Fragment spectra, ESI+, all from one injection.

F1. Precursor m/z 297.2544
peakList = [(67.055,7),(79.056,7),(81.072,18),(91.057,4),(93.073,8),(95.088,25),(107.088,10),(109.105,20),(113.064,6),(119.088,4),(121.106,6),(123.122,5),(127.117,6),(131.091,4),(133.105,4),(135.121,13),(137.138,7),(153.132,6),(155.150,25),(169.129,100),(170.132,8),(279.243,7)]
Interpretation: By mass alone: 79.056 C6H7+, 67.055 C5H7+. Formula: undetermined. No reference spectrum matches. Retention time: 422 s.

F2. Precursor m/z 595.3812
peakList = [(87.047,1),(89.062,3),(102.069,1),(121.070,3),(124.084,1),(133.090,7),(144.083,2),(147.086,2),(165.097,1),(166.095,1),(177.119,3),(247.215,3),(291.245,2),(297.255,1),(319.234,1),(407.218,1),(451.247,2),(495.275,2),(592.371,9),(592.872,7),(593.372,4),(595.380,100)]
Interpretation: Best ion formula, uncertain: C31H56NaO9+. This scan alone may not settle the call. Retention time: 423 s.

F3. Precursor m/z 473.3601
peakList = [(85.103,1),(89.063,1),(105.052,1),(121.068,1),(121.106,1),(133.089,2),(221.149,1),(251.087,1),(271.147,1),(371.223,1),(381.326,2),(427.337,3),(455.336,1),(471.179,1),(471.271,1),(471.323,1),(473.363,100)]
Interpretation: Best ion formula, uncertain: C30H49O4+. This scan alone may not settle the call. Retention time: 428 s.

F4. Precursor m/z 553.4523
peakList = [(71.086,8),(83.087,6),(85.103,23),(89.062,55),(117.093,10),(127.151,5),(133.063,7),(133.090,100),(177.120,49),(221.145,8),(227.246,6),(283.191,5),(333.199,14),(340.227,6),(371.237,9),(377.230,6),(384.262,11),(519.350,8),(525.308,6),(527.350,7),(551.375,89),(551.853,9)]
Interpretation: By mass alone: 85.103 C6H13+, 83.087 C6H11+, 71.086 C5H11+. Formula: undetermined. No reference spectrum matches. Retention time: 437 s.

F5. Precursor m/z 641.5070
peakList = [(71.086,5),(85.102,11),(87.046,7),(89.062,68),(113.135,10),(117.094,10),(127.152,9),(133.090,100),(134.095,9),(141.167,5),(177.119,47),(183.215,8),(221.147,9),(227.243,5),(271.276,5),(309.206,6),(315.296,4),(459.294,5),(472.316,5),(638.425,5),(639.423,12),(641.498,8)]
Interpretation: By mass alone: 89.062 C4H9O2+, 87.046 C4H7O2+, 85.102 C6H13+. Often a marker: 89.062 (polyethylene glycol unit); isomers are possible. Formula: undetermined. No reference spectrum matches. Retention time: 440 s.

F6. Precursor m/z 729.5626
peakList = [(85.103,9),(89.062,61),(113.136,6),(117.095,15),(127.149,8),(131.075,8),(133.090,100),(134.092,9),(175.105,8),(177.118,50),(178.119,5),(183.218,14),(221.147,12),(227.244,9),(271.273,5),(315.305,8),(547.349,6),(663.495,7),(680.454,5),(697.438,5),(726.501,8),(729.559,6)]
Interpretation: By mass alone: 127.149 C9H19+, 85.103 C6H13+. Formula: undetermined. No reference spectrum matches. Retention time: 443 s.

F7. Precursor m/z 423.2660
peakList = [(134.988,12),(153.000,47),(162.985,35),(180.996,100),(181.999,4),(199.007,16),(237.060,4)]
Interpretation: Tentative formulas, best first: C23H39N2O3S+ 0.11. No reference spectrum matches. Retention time: 448 s.

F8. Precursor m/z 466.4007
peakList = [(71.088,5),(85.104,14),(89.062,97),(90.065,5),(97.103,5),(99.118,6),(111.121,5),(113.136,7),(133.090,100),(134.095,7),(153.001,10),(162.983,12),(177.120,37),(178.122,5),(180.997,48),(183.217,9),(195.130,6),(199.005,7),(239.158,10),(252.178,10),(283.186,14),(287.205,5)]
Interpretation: By mass alone: 99.118 C7H15+, 97.103 C7H13+, 89.062 C4H9O2+, 71.088 C5H11+. Often a marker: 89.062 (polyethylene glycol unit); isomers are possible. Formula: undetermined. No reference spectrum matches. Retention time: 450 s.

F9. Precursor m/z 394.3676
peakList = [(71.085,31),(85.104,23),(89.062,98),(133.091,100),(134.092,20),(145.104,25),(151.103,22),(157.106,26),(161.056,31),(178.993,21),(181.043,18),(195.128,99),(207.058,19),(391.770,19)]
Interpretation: By mass alone: 89.062 C4H9O2+, 71.085 C5H11+. Often a marker: 89.062 (polyethylene glycol unit); isomers are possible. Formula: undetermined. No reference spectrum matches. Retention time: 452 s.

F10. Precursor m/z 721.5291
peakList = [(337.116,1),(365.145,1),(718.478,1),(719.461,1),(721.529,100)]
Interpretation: Best ion formula, uncertain: C40H74NaO9+. Another ion of the same compound would help confirm this. Retention time: 467 s.

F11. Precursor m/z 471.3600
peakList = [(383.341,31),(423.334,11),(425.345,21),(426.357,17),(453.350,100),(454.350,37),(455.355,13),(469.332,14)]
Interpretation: Best ion formula, uncertain: C29H47N2O3+. This scan alone may not settle the call. Retention time: 472 s.
Fragment ions: 383.341: C26H43N2+ loss of C3H4O3 | 423.334: C28H43N2O+ loss of CH4O2 | 453.350: C29H45N2O2+ loss of H2O

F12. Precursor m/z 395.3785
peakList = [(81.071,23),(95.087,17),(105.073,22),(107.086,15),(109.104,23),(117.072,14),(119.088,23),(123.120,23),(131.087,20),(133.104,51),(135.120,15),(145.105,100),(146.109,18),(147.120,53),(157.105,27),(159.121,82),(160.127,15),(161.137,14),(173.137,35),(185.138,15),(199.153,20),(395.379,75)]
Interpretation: By mass alone: 95.087 C7H11+, 81.071 C6H9+. Formula: undetermined. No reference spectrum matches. Retention time: 474 s.

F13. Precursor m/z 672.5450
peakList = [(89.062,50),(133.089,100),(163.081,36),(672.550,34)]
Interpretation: Best ion formula, uncertain: C38H74NO8+. This scan alone may not settle the call. Retention time: 481 s.

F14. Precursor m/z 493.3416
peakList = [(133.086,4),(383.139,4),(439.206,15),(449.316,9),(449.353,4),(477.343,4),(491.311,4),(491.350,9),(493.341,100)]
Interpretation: Best ion formula, uncertain: C29H46N2NaO3+. Another ion of the same compound would help confirm this. Retention time: 482 s.

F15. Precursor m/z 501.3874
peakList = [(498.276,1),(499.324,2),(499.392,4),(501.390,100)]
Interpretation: Best ion formula, uncertain: C30H54NaO4+. Another ion of the same compound would help confirm this. Retention time: 489 s.

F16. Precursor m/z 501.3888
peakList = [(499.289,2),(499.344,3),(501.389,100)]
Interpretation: Best ion formula, uncertain: C30H54NaO4+. Another ion of the same compound would help confirm this. Retention time: 491 s.

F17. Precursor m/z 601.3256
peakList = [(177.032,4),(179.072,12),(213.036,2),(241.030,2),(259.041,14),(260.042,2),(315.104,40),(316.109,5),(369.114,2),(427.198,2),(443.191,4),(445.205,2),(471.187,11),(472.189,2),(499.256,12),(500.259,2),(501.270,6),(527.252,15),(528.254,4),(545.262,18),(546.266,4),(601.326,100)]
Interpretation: Losses from the precursor: C4H8 to 545.262. Tentative formulas, best first: C30H49O12+ 0.10. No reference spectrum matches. Retention time: 494 s.

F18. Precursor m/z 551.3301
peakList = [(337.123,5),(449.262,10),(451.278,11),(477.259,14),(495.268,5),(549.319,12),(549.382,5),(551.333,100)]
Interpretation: C33H44FN2O4+; most likely C33H43FN2O4 as [M+H]+. No structure assigned. This scan alone may not settle the call. Retention time: 506 s.
Possible structures for C33H43FN2O4 [M+H]+ (probability): 0.27 Cc1nc2c(cc(C3CCC(C)(C)CC3)n2C)c(-c2cc(F)c3c(c2C)CCCO3)c1C(OC(C)(C)C)C(=O)O | 0.73 none of these
Fragment ions: 337.123: C21H18FO3+ | 477.259: C29H34FN2O3+ loss of C4H10O | 495.268: C29H36FN2O4+ loss of C4H8 | 551.333: C33H44FN2O4+ (precursor)

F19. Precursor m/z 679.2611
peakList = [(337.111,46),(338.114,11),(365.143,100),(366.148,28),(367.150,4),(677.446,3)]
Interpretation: Tentative formulas, best first: C33H43O15+ 0.39. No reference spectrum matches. Retention time: 527 s.

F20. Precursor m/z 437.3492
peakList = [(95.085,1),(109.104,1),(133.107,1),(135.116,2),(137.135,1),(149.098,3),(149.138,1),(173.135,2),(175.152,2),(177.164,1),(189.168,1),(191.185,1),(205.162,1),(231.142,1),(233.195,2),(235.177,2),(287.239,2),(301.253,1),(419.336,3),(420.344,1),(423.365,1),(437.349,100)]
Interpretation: Losses from the precursor: H2O to 419.336. By mass alone: 149.138 C5H17N4O+. Formula: undetermined. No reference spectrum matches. Retention time: 533 s.

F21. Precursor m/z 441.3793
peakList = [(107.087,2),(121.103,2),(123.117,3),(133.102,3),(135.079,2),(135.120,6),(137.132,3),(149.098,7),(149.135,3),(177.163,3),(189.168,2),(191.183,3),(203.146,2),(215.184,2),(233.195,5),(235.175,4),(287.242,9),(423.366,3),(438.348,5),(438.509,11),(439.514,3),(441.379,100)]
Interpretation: Losses from the precursor: H2O to 423.366. By mass alone: 121.103 C9H13+, 107.087 C8H11+. Formula: undetermined. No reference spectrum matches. Retention time: 536 s.

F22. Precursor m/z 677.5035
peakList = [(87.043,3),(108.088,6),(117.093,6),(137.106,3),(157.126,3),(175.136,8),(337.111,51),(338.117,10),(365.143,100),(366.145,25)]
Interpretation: Best ion formula, uncertain: C37H70N2NaO7+. This scan alone may not settle the call. Retention time: 542 s.

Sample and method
Organism or sample type: Homo sapiens
Mass spectrometer: maXis
Preparation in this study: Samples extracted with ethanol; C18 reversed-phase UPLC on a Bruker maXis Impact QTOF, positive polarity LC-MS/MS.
Sample: clinical group: healthy late preterm infant; material: skin swab; method: C18 RP-UPLC maXis Impact positive mode
MassIVE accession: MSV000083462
